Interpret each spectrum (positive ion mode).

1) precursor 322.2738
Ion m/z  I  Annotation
62.0602  1.000  C2H8NO+
67.0543  0.152  C5H7+
69.0700  0.090  C5H9+
79.0542  0.087  C6H7+
81.0698  0.177  C6H9+
93.0697  0.148  C7H9+
95.0855  0.161  C7H11+
107.0852  0.073  C8H11+
109.1012  0.066  C8H13+
121.1013  0.046  C9H13+
139.1169  0.041
149.1330  0.042  C11H17+ loss of C9H19NO2
231.7587  0.041
322.2737  0.148  precursor
Which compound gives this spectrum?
Tentatively the lipid NAE 18:3 (C20H35NO2, [M+H]+). (p = 0.95). It comes off at 8.2 min.

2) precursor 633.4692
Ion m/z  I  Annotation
112.8540  0.035
121.8451  0.038
130.8853  0.051
155.8930  0.040
252.1786  0.040
319.2249  0.103  C18H32NaO3+
337.2342  0.812  C18H34NaO4+
633.4691  1.000  precursor
Which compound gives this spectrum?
Best ion formula, uncertain: C36H66NaO7+. (p = 0.74). It comes off at 8.2 min.

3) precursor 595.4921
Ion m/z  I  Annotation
55.0545  0.369  C4H7+
67.0543  0.679  C5H7+
69.0698  0.409  C5H9+
81.0698  1.000  C6H9+
83.0855  0.242  C6H11+
91.0542  0.202  C7H7+
93.0698  0.385  C7H9+
95.0856  0.848  C7H11+
97.1010  0.253  C7H13+
107.0856  0.209  C8H11+
109.1011  0.352  C8H13+
121.1011  0.230  C9H13+
279.2325  0.466  C18H31O2+
595.4927  0.571  precursor
What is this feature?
Best ion formula, uncertain: C36H67O6+. It comes off at 8.2 min.

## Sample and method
Sample origin: Mus musculus
Mass spectrometer: Q Exactive
Study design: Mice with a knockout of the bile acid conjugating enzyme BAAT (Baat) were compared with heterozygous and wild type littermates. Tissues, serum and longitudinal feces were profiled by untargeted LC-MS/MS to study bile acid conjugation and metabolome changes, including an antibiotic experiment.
This injection: genotype: heterozygous Baat knockout; material: feces; extract: 70% methanol
Project: BAAT knockout mouse metabolome
